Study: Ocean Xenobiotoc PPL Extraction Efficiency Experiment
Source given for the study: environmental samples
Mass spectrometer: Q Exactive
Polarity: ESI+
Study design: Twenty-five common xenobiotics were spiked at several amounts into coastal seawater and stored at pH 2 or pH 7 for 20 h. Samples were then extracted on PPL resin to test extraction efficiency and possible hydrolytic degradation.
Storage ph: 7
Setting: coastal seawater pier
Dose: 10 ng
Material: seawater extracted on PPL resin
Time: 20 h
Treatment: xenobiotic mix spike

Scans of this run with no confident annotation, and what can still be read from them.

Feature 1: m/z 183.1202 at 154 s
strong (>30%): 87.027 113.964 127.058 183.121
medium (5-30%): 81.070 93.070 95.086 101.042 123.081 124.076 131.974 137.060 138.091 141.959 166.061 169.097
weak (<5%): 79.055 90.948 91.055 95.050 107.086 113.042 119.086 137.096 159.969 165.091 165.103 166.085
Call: Tentative composition C11H19S+.
Peaks: 79.055 C6H7+; 81.070 C6H9+; 87.027 C4H7S+; 91.055 C7H7+; 93.070 C7H9+; 95.086 C7H11+; 101.042 C5H9S+; 107.086 C8H11+; 113.042 C6H9S+; 119.086 C9H11+; 127.058 C7H11S+; 183.121 C11H19S+ precursor

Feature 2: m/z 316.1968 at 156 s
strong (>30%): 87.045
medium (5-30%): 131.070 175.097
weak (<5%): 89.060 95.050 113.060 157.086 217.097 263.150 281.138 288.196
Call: Tentative composition C12H30NO8+.
Peaks: 87.045 C4H7O2+; 131.070 C6H11O3+

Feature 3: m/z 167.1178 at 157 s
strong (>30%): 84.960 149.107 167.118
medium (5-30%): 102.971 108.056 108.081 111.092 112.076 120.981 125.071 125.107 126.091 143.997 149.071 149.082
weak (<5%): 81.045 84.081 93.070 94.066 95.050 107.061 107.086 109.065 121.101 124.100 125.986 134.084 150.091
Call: Ion C9H15N2O+, likely [M+H]+ of C9H14N2O; structure open.
Peaks: 108.081 C7H10N+; 111.092 C6H11N2+; 112.076 C6H10NO+; 125.071 C6H9N2O+; 125.107 C7H13N2+; 126.091 C7H12NO+; 149.107 C9H13N2+; 167.118 C9H15N2O+ precursor

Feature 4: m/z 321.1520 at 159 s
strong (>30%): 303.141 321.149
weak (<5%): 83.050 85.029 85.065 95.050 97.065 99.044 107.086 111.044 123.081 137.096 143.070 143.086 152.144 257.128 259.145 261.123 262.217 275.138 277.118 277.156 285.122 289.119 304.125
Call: Tentative composition C17H22NO5+. The selected precursor is its M+1 isotope peak.

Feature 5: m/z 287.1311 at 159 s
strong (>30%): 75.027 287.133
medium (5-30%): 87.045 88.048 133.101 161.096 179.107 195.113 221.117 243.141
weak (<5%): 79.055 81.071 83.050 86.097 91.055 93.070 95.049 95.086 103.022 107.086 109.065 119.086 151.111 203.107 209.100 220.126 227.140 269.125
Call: Tentative composition C14H23O4S+.
Peaks: 75.027 C3H7S+; 79.055 C6H7+; 81.071 C6H9+; 83.050 C5H7O+; 87.045 C4H7O2+; 91.055 C7H7+; 93.070 C7H9+; 95.049 C6H7O+; 95.086 C7H11+; 103.022 C4H7OS+; 107.086 C8H11+; 109.065 C7H9O+; 119.086 C9H11+; 151.111 C10H15O+; 161.096 C11H13O+; 179.107 C11H15O2+; 203.107 C13H15O2+; 209.100 C12H17OS+; 221.117 C13H17O3+; 243.141 C13H23O2S+; 287.133 C14H23O4S+ precursor

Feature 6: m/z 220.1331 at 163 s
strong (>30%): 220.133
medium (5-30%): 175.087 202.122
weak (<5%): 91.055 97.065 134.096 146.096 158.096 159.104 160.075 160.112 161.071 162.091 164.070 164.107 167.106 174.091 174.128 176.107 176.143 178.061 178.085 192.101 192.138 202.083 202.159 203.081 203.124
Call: Ion C13H18NO2+, likely [M+H]+ of C13H17NO2; structure open.

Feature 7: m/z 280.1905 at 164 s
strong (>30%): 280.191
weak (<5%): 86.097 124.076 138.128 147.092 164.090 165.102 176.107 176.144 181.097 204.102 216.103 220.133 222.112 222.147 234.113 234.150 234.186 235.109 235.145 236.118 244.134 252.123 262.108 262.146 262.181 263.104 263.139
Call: Ion formula C16H26NO3+; adduct and structure open. A better scan would help confirm this.

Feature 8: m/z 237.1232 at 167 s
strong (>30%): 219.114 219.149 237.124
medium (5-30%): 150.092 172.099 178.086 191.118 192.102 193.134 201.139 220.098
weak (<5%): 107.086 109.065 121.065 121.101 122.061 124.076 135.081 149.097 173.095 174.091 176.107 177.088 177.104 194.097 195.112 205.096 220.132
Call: Ion formula C12H17N2O3+; adduct and structure open.

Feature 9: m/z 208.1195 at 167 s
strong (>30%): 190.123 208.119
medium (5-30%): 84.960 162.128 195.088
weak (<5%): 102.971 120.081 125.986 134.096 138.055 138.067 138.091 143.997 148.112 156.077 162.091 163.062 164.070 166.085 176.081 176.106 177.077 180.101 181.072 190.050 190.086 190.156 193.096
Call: Tentative composition C9H14N5O+. This spectrum alone may not be enough to confirm it.

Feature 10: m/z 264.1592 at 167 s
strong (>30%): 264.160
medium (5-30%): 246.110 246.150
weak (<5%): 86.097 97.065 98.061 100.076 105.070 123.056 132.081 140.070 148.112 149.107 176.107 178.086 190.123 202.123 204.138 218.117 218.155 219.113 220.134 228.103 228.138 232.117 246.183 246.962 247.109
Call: Ion C15H22NO3+, likely [M+H]+ of C15H21NO3; structure open.
Peaks: 86.097 C5H12N+; 97.065 C6H9O+; 98.061 C5H8NO+; 100.076 C5H10NO+; 105.070 C8H9+; 132.081 C9H10N+; 140.070 C7H10NO2+; 148.112 C10H14N+; 176.107 C11H14NO+; 178.086 C10H12NO2+; 190.123 C12H16NO+; 202.123 C13H16NO+; 204.138 C13H18NO+; 218.155 C14H20NO+; 220.134 C13H18NO2+; 246.150 C15H20NO2+; 264.160 C15H22NO3+ precursor

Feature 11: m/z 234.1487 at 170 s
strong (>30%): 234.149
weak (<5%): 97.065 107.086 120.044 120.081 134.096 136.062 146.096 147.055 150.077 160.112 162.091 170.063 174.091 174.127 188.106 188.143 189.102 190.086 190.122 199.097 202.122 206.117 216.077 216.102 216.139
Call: Tentative composition C14H20NO2+.

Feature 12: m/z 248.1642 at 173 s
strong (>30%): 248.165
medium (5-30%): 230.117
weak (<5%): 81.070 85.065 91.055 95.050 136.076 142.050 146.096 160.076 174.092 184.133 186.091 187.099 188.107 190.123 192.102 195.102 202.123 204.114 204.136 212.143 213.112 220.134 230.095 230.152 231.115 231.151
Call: Tentative composition C15H22NO2+.

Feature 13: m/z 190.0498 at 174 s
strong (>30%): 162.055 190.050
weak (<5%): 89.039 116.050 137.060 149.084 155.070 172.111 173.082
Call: Tentatively Kynurenic acid, O=C(O)c1cc(=O)c2ccccc2[nH]1 (C10H7NO3, [M+H]+).
Chance of each structure for C10H7NO3 [M+H]+: Kynurenic acid, O=C(O)c1cc(=O)c2ccccc2[nH]1 (0.62); 8-hydroxy-2-quinolinecarboxylic acid, O=C(O)c1ccc2cccc(O)c2n1 (0.06); not listed (0.32)
Peaks: 162.055 C9H8NO2+; 190.050 C10H8NO3+ precursor

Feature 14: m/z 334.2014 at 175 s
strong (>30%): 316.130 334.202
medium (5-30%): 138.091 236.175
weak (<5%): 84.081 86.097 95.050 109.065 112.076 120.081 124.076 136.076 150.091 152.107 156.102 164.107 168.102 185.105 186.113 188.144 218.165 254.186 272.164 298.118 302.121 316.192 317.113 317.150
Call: Fragments with one fitting formula: 156.102 C8H14NO2+, 152.107 C9H14NO+, 150.091 C9H12NO+, 138.091 C8H12NO+. Formula: undetermined. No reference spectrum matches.

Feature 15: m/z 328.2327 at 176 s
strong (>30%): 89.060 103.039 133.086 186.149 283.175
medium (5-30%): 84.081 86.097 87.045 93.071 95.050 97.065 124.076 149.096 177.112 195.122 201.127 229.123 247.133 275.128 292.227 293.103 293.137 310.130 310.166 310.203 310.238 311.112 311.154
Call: Ion C14H34NO7+, likely [M+NH4]+ of C14H30O7; structure open. Class: Organooxygen compounds. A better scan would help confirm this.
Peaks: 87.045 C4H7O2+; 89.060 C4H9O2+; 93.071 C7H9+; 95.050 C6H7O+; 97.065 C6H9O+; 103.039 C4H7O3+; 149.096 C10H13O+; 177.112 C8H17O4+; 195.122 C8H19O5+; 283.175 C12H27O7+
